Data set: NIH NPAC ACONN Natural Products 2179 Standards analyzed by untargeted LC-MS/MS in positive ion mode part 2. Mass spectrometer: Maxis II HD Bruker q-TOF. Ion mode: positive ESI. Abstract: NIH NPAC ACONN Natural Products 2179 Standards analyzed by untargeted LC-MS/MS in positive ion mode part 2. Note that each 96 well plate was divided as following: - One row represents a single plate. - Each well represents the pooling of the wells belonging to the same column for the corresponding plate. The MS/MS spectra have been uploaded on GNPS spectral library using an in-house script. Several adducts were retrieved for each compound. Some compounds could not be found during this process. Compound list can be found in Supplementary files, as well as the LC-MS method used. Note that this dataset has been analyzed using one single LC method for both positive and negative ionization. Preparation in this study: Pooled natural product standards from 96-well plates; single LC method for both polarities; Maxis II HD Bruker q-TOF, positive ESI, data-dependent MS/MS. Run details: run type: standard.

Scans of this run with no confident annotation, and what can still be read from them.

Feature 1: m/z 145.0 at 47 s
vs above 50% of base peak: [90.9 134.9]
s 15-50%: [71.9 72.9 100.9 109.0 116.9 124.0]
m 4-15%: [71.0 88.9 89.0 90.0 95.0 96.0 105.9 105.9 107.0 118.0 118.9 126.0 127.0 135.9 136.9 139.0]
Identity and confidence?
Likely inorganic or metal-containing ion. Estimated probability 0.80.

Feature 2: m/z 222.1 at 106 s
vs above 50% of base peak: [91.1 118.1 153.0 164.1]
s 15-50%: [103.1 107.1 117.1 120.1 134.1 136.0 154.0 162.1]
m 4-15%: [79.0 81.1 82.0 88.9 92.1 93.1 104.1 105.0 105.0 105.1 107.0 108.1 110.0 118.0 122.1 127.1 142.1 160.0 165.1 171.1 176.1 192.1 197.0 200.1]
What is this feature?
C12H16NO3+; most likely C12H15NO3 as [M+H]+. No structure assigned. Estimated probability 0.79.

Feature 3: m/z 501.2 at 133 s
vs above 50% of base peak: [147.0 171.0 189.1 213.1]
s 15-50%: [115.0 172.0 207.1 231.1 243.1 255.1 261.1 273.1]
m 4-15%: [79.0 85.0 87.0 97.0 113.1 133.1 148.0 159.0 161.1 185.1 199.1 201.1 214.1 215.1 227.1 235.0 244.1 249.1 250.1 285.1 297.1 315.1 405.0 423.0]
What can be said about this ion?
Likely O=C(O)CCc1cc2ccoc2cc1OC1OC(COC2OCC(O)(CO)C2O)C(O)C(O)C1O or a close isomer (C22H28O13, [M+H]+). Class: Organooxygen compounds. Estimated probability 0.74.
Ranked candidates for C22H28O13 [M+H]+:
O=C(O)CCc1cc2ccoc2cc1OC1OC(COC2OCC(O)(CO)C2O)C(O)C(O)C1O 0.74
none of these 0.26

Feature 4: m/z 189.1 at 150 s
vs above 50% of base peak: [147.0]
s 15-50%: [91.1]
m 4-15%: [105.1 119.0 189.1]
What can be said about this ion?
Ion formula probably C11H9O3+. Another ion of the same compound would help confirm this. Estimated probability 0.82.

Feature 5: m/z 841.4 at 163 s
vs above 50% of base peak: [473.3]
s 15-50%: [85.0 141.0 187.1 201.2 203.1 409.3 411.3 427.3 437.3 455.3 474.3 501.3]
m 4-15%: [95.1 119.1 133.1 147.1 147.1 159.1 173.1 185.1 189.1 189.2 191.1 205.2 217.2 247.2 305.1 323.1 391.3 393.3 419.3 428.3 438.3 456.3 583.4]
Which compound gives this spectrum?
C42H65O17+; most likely C42H64O17 as [M+H]+. No structure assigned. Class: Prenol lipids. Estimated probability 0.75.

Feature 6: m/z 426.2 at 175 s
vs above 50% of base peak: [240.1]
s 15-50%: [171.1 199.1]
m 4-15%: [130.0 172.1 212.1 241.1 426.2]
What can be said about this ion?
C24H20N5O3+; most likely C24H19N5O3 as [M+H]+. No structure assigned. Class: Diazanaphthalenes. Estimated probability 0.79.
Ranked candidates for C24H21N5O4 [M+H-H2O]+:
Cottoquinazoline F, CC1NC2N(C1=O)c1ccccc1C21CC2C(=O)N(C)C(O1)c1nc3ccccc3c(=O)n12 0.07
Fumiquinazoline, CC1NC2N(C1=O)c1ccccc1C21CC2C(=O)NC(C)(O1)c1nc3ccccc3c(=O)n12 0.03
none of these 0.90

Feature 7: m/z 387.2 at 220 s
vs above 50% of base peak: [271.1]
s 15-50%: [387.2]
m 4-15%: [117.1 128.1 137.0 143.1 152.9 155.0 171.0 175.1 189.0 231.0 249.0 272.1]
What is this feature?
Ion formula probably C21H32NaO5+. Estimated probability 0.57.
Ranked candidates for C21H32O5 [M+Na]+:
C=C1C(=O)OC2CC(C)=C(C(C)CCCO)C(OC(=O)CC(C)CC)C12 0.38
none of these 0.62

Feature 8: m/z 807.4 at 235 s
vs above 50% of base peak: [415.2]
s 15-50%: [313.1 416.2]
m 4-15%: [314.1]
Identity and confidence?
C44H64NaO12+; most likely C22H32O6 as [2M+Na]+. No structure assigned. Class: Prenol lipids. Another ion of the same compound would help confirm this. Estimated probability 0.82.

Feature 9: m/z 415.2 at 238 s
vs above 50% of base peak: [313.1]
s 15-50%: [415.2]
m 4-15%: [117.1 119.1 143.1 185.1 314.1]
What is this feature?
C22H32NaO6+; most likely C22H32O6 as [M+Na]+. No structure assigned. Class: Prenol lipids. Estimated probability 0.88.
Ranked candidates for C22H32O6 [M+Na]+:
C=C1C(=O)OC2CC(C)=C(C(C)CCCOC(C)=O)C(OC(=O)C(C)CC)C12 (in silico) 0.06
C=C1C(=O)OC2CC(C)=C(C(C)CCCOC(C)=O)C(OC(=O)CC(C)C)C12 (in silico) 0.05
none of these 0.89

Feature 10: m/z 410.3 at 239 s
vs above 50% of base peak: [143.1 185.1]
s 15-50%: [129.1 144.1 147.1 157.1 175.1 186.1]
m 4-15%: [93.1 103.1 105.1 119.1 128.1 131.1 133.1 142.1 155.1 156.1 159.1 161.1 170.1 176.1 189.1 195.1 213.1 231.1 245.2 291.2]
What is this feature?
C22H36NO6+; most likely C22H32O6 as [M+NH4]+. No structure assigned. Class: Prenol lipids. Estimated probability 0.72.
Ranked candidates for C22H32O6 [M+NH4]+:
C=C1C(=O)OC2CC(C)=C(C(C)CCCOC(C)=O)C(OC(=O)C(C)CC)C12 (in silico) 0.05
C=C1C(=O)OC2CC(C)=C(C(C)CCCOC(C)=O)C(OC(=O)CC(C)C)C12 (in silico) 0.05
none of these 0.90

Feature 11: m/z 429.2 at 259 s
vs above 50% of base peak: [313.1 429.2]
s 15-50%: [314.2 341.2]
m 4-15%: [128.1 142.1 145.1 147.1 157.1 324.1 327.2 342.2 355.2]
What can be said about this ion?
Likely C=C1C(=O)OC2CC(C)=C(C(C)CCCOC(C)=O)C(OC(=O)CC(C)CC)C12 or a close isomer (C23H34O6, [M+Na]+). Class: Prenol lipids. Estimated probability 0.74.
Ranked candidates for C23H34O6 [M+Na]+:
C=C1C(=O)OC2CC(C)=C(C(C)CCCOC(C)=O)C(OC(=O)CC(C)CC)C12 0.45
C=C1C(=O)OC2CC(C)=C(C(C)CCCOC(=O)C(C)C)C(OC(=O)C(C)C)C12 0.04
none of these 0.51

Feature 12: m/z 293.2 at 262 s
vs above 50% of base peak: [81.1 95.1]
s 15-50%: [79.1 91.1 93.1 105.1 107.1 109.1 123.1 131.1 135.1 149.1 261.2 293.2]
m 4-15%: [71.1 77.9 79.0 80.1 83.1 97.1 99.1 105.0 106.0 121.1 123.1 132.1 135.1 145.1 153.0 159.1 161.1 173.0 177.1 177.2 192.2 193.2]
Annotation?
Tentatively the lipid FA 18:3 methyl ester (C19H32O2, [M+H]+). Estimated probability 0.50.

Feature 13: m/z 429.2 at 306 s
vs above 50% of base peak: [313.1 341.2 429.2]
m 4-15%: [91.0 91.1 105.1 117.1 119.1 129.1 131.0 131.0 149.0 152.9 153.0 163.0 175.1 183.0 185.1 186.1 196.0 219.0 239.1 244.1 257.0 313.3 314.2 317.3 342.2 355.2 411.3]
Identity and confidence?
Ion formula probably C23H34NaO6+. Estimated probability 0.57.
